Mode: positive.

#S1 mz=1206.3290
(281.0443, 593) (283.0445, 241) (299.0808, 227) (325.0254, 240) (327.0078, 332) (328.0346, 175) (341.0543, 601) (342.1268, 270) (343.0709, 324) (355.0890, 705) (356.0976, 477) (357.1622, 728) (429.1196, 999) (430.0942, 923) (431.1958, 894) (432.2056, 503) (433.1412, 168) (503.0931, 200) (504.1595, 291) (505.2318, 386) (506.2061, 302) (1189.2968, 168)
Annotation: Likely siloxane background ion. A better scan would help confirm this. Eluted at 4167 s.

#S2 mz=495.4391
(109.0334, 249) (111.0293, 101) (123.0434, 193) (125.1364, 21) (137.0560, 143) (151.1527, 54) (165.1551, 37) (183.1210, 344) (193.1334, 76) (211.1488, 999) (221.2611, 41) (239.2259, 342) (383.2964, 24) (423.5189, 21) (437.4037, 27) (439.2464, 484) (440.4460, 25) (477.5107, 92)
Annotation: Ion formula C31H59O4+; adduct and structure open. A better scan would help confirm this. Much of the strong signal is not assigned to this ion. Eluted at 4172 s.

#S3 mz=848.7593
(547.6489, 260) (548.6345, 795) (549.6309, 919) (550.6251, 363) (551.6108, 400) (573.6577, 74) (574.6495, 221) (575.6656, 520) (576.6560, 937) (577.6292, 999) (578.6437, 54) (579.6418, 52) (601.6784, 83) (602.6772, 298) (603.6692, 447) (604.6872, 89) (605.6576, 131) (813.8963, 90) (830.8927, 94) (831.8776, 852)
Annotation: Tentative composition C53H100NO6+. The selected precursor is its M+2 isotope peak. Eluted at 4184 s.

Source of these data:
Organism: Homo sapiens
Instrument: LTQ Orbitrap Velos
Study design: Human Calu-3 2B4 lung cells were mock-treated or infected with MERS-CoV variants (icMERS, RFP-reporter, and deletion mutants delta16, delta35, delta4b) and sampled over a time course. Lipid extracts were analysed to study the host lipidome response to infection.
Treatment: icMERS-CoV infection
Time: 3 hours
Material: Calu-3 2B4 cells
Method: lipidomics, positive mode
Dataset: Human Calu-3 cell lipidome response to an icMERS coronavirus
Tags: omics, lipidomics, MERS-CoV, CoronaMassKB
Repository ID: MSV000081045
